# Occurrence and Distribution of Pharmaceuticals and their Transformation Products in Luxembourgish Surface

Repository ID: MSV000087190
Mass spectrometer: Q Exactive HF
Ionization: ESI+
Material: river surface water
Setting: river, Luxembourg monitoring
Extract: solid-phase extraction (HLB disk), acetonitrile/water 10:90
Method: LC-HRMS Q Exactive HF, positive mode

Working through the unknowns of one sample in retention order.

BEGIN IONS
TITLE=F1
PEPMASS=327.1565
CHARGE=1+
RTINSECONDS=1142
69.0337 4 C4H5O+
105.0700 5 C8H9+
116.0531 14
172.1161 4
221.1331 3 C17H17+
239.1431 5 C17H19O+ (loss of CH5NaO3)
249.1280 6 C18H17O+ (loss of H7NaO3)
267.1387 6 C18H19O2+ (loss of H5NaO2)
309.1868 5
327.1575 100 C18H24NaO4+ (precursor)
END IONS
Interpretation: C18H24NaO4+; most likely C18H24O4 as [M+Na]+. No structure assigned. (p = 0.77)

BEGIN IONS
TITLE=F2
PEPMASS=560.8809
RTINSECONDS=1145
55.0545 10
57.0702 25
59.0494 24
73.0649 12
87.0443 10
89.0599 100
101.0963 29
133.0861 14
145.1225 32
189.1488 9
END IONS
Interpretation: Low-mass fragments fit 101.0963 C6H13O+, 89.0599 C4H9O2+, 87.0443 C4H7O2+, 59.0494 C3H7O+, 57.0702 C4H9+, 55.0545 C4H7+. Possible markers: 89.0599 (polyethylene glycol unit).

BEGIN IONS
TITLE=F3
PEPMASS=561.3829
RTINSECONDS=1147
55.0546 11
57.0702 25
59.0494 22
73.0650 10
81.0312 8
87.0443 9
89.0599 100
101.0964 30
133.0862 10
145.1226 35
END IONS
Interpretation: Low-mass fragments fit 145.1226 C8H17O2+, 133.0862 C6H13O3+, 101.0964 C6H13O+, 89.0599 C4H9O2+, 87.0443 C4H7O2+, 73.0650 C4H9O+, 59.0494 C3H7O+, 57.0702 C4H9+, 55.0546 C4H7+. Possible markers: 89.0599 (polyethylene glycol unit).

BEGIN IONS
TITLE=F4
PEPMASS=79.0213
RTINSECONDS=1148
61.0109 22 C2H5S+ (loss of H2O)
62.0187 5
63.9979 64
79.0213 100 C2H7OS+ (precursor)
END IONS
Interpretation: [M+H]+ of C2H6OS: Dimethyl sulfoxide, C[S+](C)[O-]. (p = 0.90).
Candidates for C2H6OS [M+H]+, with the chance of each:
  Dimethyl sulfoxide, C[S+](C)[O-], p=90%
  not listed, p=10%

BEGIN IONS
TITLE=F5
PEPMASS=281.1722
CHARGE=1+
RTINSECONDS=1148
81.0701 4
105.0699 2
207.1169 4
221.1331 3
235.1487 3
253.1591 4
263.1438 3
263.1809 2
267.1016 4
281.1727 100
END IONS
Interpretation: Ion formula probably C14H26NaO4+. This ion alone may not settle the call.

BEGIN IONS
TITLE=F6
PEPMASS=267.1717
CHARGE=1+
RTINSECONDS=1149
95.0857 4 C7H11+
98.9844 100 H4O4P+
155.0471 9 C4H12O4P+
END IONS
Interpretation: [M+H]+ of C12H27O4P, probably Tributyl phosphate, CCCCOP(=O)(OCCCC)OCCCC. Likely class: Organic phosphoric acids and derivatives. (p = 0.88).
Candidates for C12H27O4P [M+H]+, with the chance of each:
  Tributyl phosphate, CCCCOP(=O)(OCCCC)OCCCC, p=88%
  not listed, p=12%

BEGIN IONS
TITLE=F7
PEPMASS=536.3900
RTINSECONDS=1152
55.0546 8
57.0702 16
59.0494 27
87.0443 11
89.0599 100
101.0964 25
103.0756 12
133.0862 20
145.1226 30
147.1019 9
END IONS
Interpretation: Low-mass fragments fit 147.1019 C7H15O3+, 145.1226 C8H17O2+, 133.0862 C6H13O3+, 103.0756 C5H11O2+, 101.0964 C6H13O+, 89.0599 C4H9O2+, 87.0443 C4H7O2+, 59.0494 C3H7O+, 57.0702 C4H9+, 55.0546 C4H7+. Possible markers: 133.0862 (polyethylene glycol unit), 89.0599 (polyethylene glycol unit).

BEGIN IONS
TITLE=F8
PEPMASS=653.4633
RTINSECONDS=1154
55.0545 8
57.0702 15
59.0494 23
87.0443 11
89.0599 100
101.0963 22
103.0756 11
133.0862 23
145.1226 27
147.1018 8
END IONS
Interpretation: Formula candidates: C37H65O9+, score 0.78. The first would be C37H64O9 as [M+H]+. Assuming C37H65O9+: fragment formulas: 147.1018 C7H15O3+, 145.1226 C8H17O2+, 103.0756 C5H11O2+, 101.0963 C6H13O+, 87.0443 C4H7O2+, 59.0494 C3H7O+, 57.0702 C4H9+, 55.0545 C4H7+.

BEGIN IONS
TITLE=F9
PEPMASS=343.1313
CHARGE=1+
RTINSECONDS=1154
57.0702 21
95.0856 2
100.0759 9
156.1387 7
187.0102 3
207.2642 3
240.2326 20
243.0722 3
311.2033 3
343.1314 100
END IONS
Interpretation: Low-mass fragments fit 156.1387 C9H18NO+, 100.0759 C5H10NO+, 95.0856 C7H11+, 57.0702 C4H9+.

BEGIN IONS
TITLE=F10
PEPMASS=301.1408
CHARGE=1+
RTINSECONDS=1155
109.1015 5 C8H13+
123.1170 4 C9H15+
147.1173 2 C11H15+
199.1490 2 C15H19+
245.0787 2 C12H14NaO4+ (loss of C4H8)
255.2113 7
283.1690 2
283.2055 3
287.1642 2
301.1418 100 C16H22NaO4+ (precursor)
END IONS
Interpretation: C16H22NaO4+; most likely C16H22O4 as [M+Na]+. No structure assigned. (p = 0.74).
Candidates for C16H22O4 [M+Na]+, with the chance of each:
  Dibutyl phthalate, CCCCOC(=O)c1ccccc1C(=O)OCCCC, p=8%
  Dibutyl terephthalate, CCCCOC(=O)c1ccc(C(=O)OCCCC)cc1, p=7%
  Diisobutyl phthalate, CC(C)COC(=O)c1ccccc1C(=O)OCC(C)C, p=3%
  not listed, p=82%

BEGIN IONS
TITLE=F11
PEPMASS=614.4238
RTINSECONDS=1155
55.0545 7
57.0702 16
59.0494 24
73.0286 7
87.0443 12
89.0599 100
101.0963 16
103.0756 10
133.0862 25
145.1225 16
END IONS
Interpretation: Low-mass fragments fit 133.0862 C6H13O3+, 103.0756 C5H11O2+, 101.0963 C6H13O+, 89.0599 C4H9O2+, 87.0443 C4H7O2+, 73.0286 C3H5O2+, 59.0494 C3H7O+, 57.0702 C4H9+, 55.0545 C4H7+. Possible markers: 133.0862 (polyethylene glycol unit), 89.0599 (polyethylene glycol unit). Formula candidates: C33H60NO9+, score 0.18.

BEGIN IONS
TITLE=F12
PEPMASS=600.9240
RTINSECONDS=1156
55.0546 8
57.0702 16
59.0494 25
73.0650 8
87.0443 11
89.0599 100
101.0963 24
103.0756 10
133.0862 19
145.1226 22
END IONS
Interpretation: Low-mass fragments fit 145.1226 C8H17O2+, 133.0862 C6H13O3+, 103.0756 C5H11O2+, 101.0963 C6H13O+, 89.0599 C4H9O2+, 87.0443 C4H7O2+, 73.0650 C4H9O+, 59.0494 C3H7O+, 57.0702 C4H9+, 55.0546 C4H7+. Possible markers: 133.0862 (polyethylene glycol unit), 89.0599 (polyethylene glycol unit).

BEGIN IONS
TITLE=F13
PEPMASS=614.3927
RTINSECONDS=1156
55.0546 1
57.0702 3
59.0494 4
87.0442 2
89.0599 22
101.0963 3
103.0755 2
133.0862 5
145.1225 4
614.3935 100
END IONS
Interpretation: Low-mass fragments fit 101.0963 C6H13O+, 89.0599 C4H9O2+, 87.0442 C4H7O2+, 59.0494 C3H7O+, 57.0702 C4H9+, 55.0546 C4H7+. Possible markers: 89.0599 (polyethylene glycol unit). Formula candidates: C32H56NO10+, score 0.14.

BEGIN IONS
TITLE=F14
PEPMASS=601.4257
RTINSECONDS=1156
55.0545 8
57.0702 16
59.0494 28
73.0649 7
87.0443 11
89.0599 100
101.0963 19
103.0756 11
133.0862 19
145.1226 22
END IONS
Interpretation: Low-mass fragments fit 145.1226 C8H17O2+, 133.0862 C6H13O3+, 103.0756 C5H11O2+, 101.0963 C6H13O+, 89.0599 C4H9O2+, 87.0443 C4H7O2+, 73.0649 C4H9O+, 59.0494 C3H7O+, 57.0702 C4H9+, 55.0545 C4H7+. Possible markers: 133.0862 (polyethylene glycol unit), 89.0599 (polyethylene glycol unit).

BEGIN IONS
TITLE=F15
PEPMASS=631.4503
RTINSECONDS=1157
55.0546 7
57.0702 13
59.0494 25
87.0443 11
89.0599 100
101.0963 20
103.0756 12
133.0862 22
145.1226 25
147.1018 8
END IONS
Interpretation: Low-mass fragments fit 145.1226 C8H17O2+, 133.0862 C6H13O3+, 103.0756 C5H11O2+, 101.0963 C6H13O+, 89.0599 C4H9O2+, 87.0443 C4H7O2+, 59.0494 C3H7O+, 57.0702 C4H9+, 55.0546 C4H7+. Possible markers: 133.0862 (polyethylene glycol unit), 89.0599 (polyethylene glycol unit).
